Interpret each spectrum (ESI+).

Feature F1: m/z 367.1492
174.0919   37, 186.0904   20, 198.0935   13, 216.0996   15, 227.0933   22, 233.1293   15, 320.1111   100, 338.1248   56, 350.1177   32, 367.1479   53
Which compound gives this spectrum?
Tentative composition C17H23N2O7+. Estimated probability 0.51. Elutes at 0.8 min.

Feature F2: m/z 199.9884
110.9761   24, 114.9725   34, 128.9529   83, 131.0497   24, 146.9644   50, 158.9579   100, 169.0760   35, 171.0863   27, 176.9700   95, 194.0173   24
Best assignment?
Reads as inorganic or metal-containing ion. Estimated probability 0.80. Elutes at 1.0 min.

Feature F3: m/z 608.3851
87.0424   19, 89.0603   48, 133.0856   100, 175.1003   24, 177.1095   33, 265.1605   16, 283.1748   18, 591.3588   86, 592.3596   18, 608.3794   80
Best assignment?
Mass differences fit NH3 to 591.3588. By mass alone: 89.0603 C4H9O2+. Possible markers: 89.0603 (polyethylene glycol unit). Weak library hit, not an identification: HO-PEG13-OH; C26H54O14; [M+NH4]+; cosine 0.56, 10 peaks. Elutes at 1.4 min.

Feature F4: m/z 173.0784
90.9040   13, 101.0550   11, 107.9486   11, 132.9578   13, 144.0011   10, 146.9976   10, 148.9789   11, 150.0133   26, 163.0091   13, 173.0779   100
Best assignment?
Tentative composition C6H14NaO4+. This ion alone may not settle the call. Some main peaks are unassigned, so the spectrum may be mixed. Elutes at 0.9 min.

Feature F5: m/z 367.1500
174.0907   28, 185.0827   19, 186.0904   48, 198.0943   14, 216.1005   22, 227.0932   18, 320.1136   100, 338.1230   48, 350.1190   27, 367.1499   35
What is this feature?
Tentative composition C17H23N2O7+. Estimated probability 0.51. Elutes at 0.8 min.

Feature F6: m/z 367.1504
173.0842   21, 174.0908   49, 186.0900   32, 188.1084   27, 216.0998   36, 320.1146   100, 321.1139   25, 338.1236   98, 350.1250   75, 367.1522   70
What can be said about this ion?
Mass differences fit NH3 to 350.1250. Elutes at 0.8 min.

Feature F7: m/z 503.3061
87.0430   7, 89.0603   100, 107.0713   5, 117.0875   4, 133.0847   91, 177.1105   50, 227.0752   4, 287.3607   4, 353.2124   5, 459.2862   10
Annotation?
The ion is C22H47O12+. This scan alone may not settle the call. Elutes at 0.8 min.

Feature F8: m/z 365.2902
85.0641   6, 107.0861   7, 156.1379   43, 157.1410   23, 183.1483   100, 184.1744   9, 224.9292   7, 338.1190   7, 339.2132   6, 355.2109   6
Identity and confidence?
The ion is C20H37N4O2+. This scan alone may not settle the call. Estimated probability 0.93. Elutes at 1.3 min.

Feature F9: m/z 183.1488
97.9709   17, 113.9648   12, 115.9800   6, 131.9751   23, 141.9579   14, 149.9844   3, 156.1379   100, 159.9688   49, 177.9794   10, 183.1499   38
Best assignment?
Mass differences fit HCN to 156.1379. Ion C10H19N2O+, likely [M+H]+ of C10H18N2O; structure open. Elutes at 1.5 min.

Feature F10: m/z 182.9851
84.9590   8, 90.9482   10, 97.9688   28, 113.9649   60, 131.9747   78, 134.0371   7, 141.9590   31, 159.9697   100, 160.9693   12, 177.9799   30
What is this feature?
Reads as inorganic or metal-containing ion. Estimated probability 0.80. Elutes at 0.9 min.

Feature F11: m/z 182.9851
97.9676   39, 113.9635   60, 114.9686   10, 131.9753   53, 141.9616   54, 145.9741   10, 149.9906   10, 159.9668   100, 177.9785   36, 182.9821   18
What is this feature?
Reads as inorganic or metal-containing ion. Estimated probability 0.80. Elutes at 0.9 min.

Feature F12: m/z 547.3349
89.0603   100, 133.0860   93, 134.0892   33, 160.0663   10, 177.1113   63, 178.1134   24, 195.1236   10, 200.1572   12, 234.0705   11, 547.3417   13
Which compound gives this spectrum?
[M+H]+ of C24H50O13, probably dodecaethylene glycol, OCCOCCOCCOCCOCCOCCOCCOCCOCCOCCOCCOCCO. Likely class: Organooxygen compounds. Estimated probability 0.79. Elutes at 1.0 min.
Chance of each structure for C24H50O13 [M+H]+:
- 79% dodecaethylene glycol, OCCOCCOCCOCCOCCOCCOCCOCCOCCOCCOCCOCCO
- 21% none of these

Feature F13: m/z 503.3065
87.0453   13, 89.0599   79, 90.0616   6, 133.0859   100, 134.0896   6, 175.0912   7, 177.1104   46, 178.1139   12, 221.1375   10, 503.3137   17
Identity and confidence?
[M+H]+ of C22H46O12, probably undecaethylene glycol, OCCOCCOCCOCCOCCOCCOCCOCCOCCOCCOCCO. This scan alone may not settle the call. Estimated probability 0.78. Elutes at 0.8 min.
Chance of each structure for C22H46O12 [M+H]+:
- 78% undecaethylene glycol, OCCOCCOCCOCCOCCOCCOCCOCCOCCOCCOCCO
- 22% none of these

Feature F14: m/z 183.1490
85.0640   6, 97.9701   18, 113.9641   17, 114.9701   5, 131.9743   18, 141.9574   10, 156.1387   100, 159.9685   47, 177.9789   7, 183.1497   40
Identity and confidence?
Mass differences fit HCN to 156.1387. Ion C10H19N2O+, likely [M+H]+ of C10H18N2O; structure open. Elutes at 1.1 min.

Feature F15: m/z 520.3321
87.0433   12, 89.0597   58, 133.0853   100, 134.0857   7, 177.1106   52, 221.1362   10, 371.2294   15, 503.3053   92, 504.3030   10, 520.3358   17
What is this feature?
Mass differences fit NH3 to 503.3053. [M+NH4]+ of C22H46O12, probably undecaethylene glycol, OCCOCCOCCOCCOCCOCCOCCOCCOCCOCCOCCO. Estimated probability 0.82. Elutes at 0.8 min.
Chance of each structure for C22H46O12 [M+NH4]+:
- 82% undecaethylene glycol, OCCOCCOCCOCCOCCOCCOCCOCCOCCOCCOCCO
- 18% none of these

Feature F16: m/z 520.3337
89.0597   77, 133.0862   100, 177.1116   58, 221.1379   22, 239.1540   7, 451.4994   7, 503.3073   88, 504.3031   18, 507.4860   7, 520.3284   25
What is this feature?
Mass differences fit NH3 to 503.3073. [M+NH4]+ of C22H46O12, probably undecaethylene glycol, OCCOCCOCCOCCOCCOCCOCCOCCOCCOCCOCCO. Likely class: Organooxygen compounds. Estimated probability 0.82. Elutes at 0.8 min.
Chance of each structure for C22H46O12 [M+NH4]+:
- 82% undecaethylene glycol, OCCOCCOCCOCCOCCOCCOCCOCCOCCOCCOCCO
- 18% none of these

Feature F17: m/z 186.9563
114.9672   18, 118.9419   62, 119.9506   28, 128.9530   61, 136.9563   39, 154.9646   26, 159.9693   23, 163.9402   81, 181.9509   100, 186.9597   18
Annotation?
Reads as inorganic or metal-containing ion. Estimated probability 0.80. Elutes at 0.8 min.

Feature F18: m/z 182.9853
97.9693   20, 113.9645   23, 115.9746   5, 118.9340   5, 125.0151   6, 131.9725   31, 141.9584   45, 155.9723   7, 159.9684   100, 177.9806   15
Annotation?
Reads as inorganic or metal-containing ion. Estimated probability 0.80. Elutes at 0.9 min.

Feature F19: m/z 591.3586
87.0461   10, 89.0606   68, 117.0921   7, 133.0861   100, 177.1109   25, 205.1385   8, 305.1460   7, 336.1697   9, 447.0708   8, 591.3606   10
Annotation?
[M+H]+ of C26H54O14, probably HO-PEG13-OH, OCCOCCOCCOCCOCCOCCOCCOCCOCCOCCOCCOCCOCCO. Likely class: Organooxygen compounds. Estimated probability 0.83. Elutes at 1.4 min.
Chance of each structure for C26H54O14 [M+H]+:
- 83% HO-PEG13-OH, OCCOCCOCCOCCOCCOCCOCCOCCOCCOCCOCCOCCOCCO
- 17% none of these

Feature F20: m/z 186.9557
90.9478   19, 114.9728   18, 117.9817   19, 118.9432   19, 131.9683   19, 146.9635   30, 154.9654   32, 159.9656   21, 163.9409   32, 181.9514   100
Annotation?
Reads as inorganic or metal-containing ion. This scan alone may not settle the call. Estimated probability 0.78. Elutes at 0.8 min.

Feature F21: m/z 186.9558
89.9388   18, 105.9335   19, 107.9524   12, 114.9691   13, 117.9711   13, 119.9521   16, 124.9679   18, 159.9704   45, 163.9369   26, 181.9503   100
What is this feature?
Reads as inorganic or metal-containing ion. This scan alone may not settle the call. Estimated probability 0.73. Elutes at 0.9 min.

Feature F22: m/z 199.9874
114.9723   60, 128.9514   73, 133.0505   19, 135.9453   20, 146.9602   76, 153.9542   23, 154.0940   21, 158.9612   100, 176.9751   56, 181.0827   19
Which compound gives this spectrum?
Reads as inorganic or metal-containing ion. Estimated probability 0.80. Elutes at 1.0 min.

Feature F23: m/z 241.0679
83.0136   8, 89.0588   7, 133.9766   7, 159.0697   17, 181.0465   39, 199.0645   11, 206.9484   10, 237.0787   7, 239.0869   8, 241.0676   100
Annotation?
Mass differences fit C2H4O2 to 181.0465. [M+Na]+ of C9H14O6; a weak lead is triacetin, CC(=O)OCC(COC(C)=O)OC(C)=O or something close to it. Elutes at 0.7 min.

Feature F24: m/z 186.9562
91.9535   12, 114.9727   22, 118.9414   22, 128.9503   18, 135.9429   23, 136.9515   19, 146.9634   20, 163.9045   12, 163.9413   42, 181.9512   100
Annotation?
Reads as inorganic or metal-containing ion. Estimated probability 0.80. Elutes at 0.7 min.

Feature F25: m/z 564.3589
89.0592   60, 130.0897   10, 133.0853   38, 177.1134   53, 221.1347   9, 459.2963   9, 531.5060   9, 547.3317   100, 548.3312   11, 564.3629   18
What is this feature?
Mass differences fit NH3 to 547.3317. [M+NH4]+ of C24H50O13, probably dodecaethylene glycol, OCCOCCOCCOCCOCCOCCOCCOCCOCCOCCOCCOCCO. Estimated probability 0.83. Elutes at 1.0 min.
Chance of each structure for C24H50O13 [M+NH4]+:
- 83% dodecaethylene glycol, OCCOCCOCCOCCOCCOCCOCCOCCOCCOCCOCCOCCO
- 17% none of these

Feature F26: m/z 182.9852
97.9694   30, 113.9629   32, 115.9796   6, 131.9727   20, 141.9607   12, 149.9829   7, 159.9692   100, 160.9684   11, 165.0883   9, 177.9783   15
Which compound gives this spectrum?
Reads as inorganic or metal-containing ion. Estimated probability 0.80. Elutes at 0.9 min.

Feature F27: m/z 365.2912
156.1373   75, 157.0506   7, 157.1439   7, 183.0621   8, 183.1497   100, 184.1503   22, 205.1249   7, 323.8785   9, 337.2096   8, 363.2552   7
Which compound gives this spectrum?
Tentative composition C20H37N4O2+. This ion alone may not settle the call. Estimated probability 0.68. Elutes at 1.4 min.

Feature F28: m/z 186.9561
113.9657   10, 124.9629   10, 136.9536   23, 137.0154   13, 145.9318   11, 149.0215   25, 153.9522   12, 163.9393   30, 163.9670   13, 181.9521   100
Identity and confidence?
Reads as inorganic or metal-containing ion. This scan alone may not settle the call. Estimated probability 0.78. Elutes at 1.1 min.

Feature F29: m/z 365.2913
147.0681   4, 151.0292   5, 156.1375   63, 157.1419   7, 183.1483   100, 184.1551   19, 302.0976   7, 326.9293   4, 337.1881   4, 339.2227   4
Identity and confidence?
The ion at 183.1483 would be the monomer if this is a proton-bound dimer. Ranked ion formulas (unconfirmed): C20H37N4O2+, score 0.10. Elutes at 1.4 min.

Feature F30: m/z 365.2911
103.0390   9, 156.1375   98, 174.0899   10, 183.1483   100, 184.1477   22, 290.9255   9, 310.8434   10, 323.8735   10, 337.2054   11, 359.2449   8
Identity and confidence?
Tentative composition C20H37N4O2+. This ion alone may not settle the call. Estimated probability 0.69. Elutes at 1.3 min.

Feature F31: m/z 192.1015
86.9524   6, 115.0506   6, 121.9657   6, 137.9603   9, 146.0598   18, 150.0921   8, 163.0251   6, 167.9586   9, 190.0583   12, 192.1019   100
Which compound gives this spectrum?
Mass differences fit C2H2O to 150.0921, C2H6O to 146.0598. Tentative composition C11H14NO2+. Elutes at 0.7 min.

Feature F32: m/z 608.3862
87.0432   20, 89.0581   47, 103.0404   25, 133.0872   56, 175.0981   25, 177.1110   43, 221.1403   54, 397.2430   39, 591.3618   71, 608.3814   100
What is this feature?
Mass differences fit NH3 to 591.3618. The ion is C26H58NO14+. This scan alone may not settle the call. Elutes at 1.4 min.

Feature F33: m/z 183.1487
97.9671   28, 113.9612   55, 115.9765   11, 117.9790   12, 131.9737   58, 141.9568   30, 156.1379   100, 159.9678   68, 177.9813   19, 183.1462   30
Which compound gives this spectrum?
Mass differences fit HCN to 156.1379. Ion C10H19N2O+, likely [M+H]+ of C10H18N2O; structure open. Some main peaks are unassigned, so the spectrum may be mixed. Elutes at 1.1 min.

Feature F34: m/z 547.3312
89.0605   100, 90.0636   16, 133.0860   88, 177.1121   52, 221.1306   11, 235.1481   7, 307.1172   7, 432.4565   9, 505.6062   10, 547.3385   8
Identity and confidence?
[M+H]+ of C24H50O13, probably dodecaethylene glycol, OCCOCCOCCOCCOCCOCCOCCOCCOCCOCCOCCOCCO. Likely class: Organooxygen compounds. Estimated probability 0.83. Elutes at 1.0 min.
Chance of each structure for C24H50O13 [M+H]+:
- 83% dodecaethylene glycol, OCCOCCOCCOCCOCCOCCOCCOCCOCCOCCOCCOCCO
- 4% OCCOCCOCCOCCOCCOCCCCOCCOCCOCCOCCOCCOO
- 13% none of these

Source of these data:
Source: Homo sapiens
Instrument: maXis
Preparation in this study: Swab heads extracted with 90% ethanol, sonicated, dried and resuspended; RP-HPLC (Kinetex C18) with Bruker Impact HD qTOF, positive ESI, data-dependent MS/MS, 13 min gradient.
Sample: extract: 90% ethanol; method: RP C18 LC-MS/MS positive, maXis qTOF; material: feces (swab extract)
Project: AMG 500 antibiotics 09222016
Keywords: Fecal, American Gut, antibiotic
